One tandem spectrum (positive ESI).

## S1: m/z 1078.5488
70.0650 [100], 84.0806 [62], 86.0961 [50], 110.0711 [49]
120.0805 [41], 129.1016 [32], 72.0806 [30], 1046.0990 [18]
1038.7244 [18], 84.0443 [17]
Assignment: Ion formula probably C59H72N11O9+. Estimated probability 0.54. Observed at 5.0 min.
Annotated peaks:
  70.0650: C4H8N+
  72.0806: C4H10N+
  84.0443: C4H6NO+
  84.0806: C5H10N+
  86.0961: C5H12N+
  110.0711: C5H8N3+
  120.0805: C8H10N+
  129.1016: C6H13N2O+

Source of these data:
Species: Mus musculus
Instrument: Q Exactive
Dataset: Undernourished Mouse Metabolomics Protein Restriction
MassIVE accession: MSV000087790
